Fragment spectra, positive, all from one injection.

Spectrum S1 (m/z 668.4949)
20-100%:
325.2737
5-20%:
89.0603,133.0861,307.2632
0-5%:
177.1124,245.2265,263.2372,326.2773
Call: Likely formula C34H66O11 ([M+NH4]+, ion C34H70NO11+). Elutes at 51.2 min.
Peak assignments: m/z 325.2737 C20H37O3+ | m/z 307.2632 C20H35O2+ | m/z 133.0861 C6H13O3+ | m/z 89.0603 C4H9O2+

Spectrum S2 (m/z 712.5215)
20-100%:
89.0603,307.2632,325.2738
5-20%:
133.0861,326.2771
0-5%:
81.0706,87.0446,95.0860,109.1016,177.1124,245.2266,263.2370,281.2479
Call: Likely formula C36H70O12 ([M+NH4]+, ion C36H74NO12+). Elutes at 51.3 min.
Peak assignments: m/z 325.2738 C20H37O3+ | m/z 307.2632 C20H35O2+ | m/z 263.2370 C18H31O+ | m/z 245.2266 C18H29+ | m/z 177.1124 C8H17O4+ | m/z 133.0861 C6H13O3+ | m/z 89.0603 C4H9O2+

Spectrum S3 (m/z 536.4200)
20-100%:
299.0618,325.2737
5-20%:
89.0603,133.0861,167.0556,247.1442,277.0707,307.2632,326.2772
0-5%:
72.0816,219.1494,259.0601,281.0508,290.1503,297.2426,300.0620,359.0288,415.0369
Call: Likely formula C28H54O8 ([M+NH4]+, ion C28H58NO8+). Much of the strong signal is not assigned to this ion. Elutes at 51.3 min.

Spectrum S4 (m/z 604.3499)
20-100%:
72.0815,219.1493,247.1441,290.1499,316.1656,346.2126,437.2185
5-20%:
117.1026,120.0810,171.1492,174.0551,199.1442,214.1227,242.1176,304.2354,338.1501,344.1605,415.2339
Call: Tentatively Nidulanin A, C=CC(C)(C)Nc1ccccc1C(=O)CC1NC(=O)C(C(C)C)NC(=O)C(C(C)C)NC(=O)C(Cc2ccccc2)NC1=O or a related isomer (C34H45N5O5, [M+H]+). Likely class: Carboxylic acids and derivatives. Elutes at 51.3 min.
Structure candidates for C34H45N5O5 [M+H]+, most likely first: Nidulanin A, C=CC(C)(C)Nc1ccccc1C(=O)CC1NC(=O)C(C(C)C)NC(=O)C(C(C)C)NC(=O)C(Cc2ccccc2)NC1=O, p=39% | C=CC(C)(C)Nc1ccccc1C(=O)CC1NC(=O)C(Cc2ccccc2)NC(=O)C(C(C)C)NC(=O)C(C(C)C)NC1=O, p=16% | not listed, p=45%
Peak assignments: m/z 437.2185 C24H29N4O4+ (C10H17NO lost) | m/z 415.2339 C22H31N4O4+ (C12H15NO lost) | m/z 346.2126 C19H28N3O3+ | m/z 344.1605 C18H22N3O4+ | m/z 338.1501 C19H20N3O3+ | m/z 316.1656 C17H22N3O3+ | m/z 304.2354 C13H30N5O3+ | m/z 290.1499 C15H20N3O3+ | m/z 247.1441 C14H19N2O2+ | m/z 242.1176 C15H16NO2+ | m/z 219.1493 C13H19N2O+ | m/z 214.1227 C14H16NO+ | m/z 199.1442 C10H19N2O2+ | m/z 174.0551 C10H8NO2+ | m/z 171.1492 C9H19N2O+ | m/z 120.0810 C8H10N+ | m/z 117.1026 C5H13N2O+ | m/z 72.0815 C4H10N+

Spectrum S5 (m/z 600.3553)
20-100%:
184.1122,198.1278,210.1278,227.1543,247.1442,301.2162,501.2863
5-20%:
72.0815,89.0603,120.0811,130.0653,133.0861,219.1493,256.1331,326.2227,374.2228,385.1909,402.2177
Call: Tentative composition C35H46N5O4+. This ion alone may not settle the call. Elutes at 51.4 min.
Peak assignments: m/z 501.2863 C30H37N4O3+ (C5H9NO lost) | m/z 402.2177 C25H28N3O2+ (C10H18N2O2 lost) | m/z 374.2228 C24H28N3O+ | m/z 326.2227 C20H28N3O+ | m/z 301.2162 C20H29O2+ | m/z 256.1331 C16H18NO2+ | m/z 247.1442 C14H19N2O2+ | m/z 227.1543 C15H19N2+ | m/z 219.1493 C13H19N2O+ | m/z 210.1278 C15H16N+ | m/z 198.1278 C14H16N+ | m/z 184.1122 C13H14N+ | m/z 130.0653 C9H8N+ | m/z 120.0811 C8H10N+ | m/z 72.0815 C4H10N+

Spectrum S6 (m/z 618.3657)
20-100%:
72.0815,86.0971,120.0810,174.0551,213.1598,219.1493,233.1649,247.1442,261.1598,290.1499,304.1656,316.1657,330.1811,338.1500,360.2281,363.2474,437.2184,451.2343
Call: Likely formula C35H47N5O5 ([M+H]+, ion C35H48N5O5+). Likely class: Carboxylic acids and derivatives. Elutes at 51.4 min.
Peak assignments: m/z 451.2343 C25H31N4O4+ (C10H17NO lost) | m/z 437.2184 C24H29N4O4+ (C11H19NO lost) | m/z 360.2281 C20H30N3O3+ | m/z 338.1500 C19H20N3O3+ | m/z 330.1811 C18H24N3O3+ | m/z 316.1657 C17H22N3O3+ | m/z 304.1656 C16H22N3O3+ | m/z 290.1499 C15H20N3O3+ | m/z 261.1598 C15H21N2O2+ | m/z 247.1442 C14H19N2O2+ | m/z 233.1649 C14H21N2O+ | m/z 219.1493 C13H19N2O+ | m/z 213.1598 C11H21N2O2+ | m/z 174.0551 C10H8NO2+ | m/z 120.0810 C8H10N+ | m/z 86.0971 C5H12N+ | m/z 72.0815 C4H10N+

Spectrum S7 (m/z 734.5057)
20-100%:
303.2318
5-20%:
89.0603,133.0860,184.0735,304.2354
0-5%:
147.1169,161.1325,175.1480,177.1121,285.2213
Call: Tentative composition C36H73NNaO12+. This ion alone may not settle the call. Elutes at 51.4 min.
Peak assignments: m/z 133.0860 C6H13O3+ | m/z 89.0603 C4H9O2+

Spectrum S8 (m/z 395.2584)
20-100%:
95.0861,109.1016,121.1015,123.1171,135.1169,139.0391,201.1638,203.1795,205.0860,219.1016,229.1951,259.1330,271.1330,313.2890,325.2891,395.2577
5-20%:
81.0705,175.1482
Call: Tentative composition C26H35O3+. Elutes at 51.6 min.
Peak assignments: m/z 395.2577 C26H35O3+ (precursor) | m/z 271.1330 C17H19O3+ (C9H16 lost) | m/z 259.1330 C16H19O3+ (C10H16 lost) | m/z 229.1951 C17H25+ (C9H10O3 lost) | m/z 219.1016 C13H15O3+ (C13H20 lost) | m/z 205.0860 C12H13O3+ (C14H22 lost) | m/z 203.1795 C15H23+ (C11H12O3 lost) | m/z 201.1638 C15H21+ (C11H14O3 lost) | m/z 175.1482 C13H19+ | m/z 139.0391 C7H7O3+ | m/z 135.1169 C10H15+ | m/z 123.1171 C9H15+ | m/z 121.1015 C9H13+ | m/z 109.1016 C8H13+ | m/z 95.0861 C7H11+ | m/z 81.0705 C6H9+

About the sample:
Sample origin: Aspergillus nidulans
Acquired on: Q Exactive
Preparation in this study: Organic solvent extracts of fungal cultures analysed by LC-MS/MS on a Q Exactive.
Extract: organic solvent extract
Strain: FGSC A4
Genotype: rpdA knockdown
Dataset: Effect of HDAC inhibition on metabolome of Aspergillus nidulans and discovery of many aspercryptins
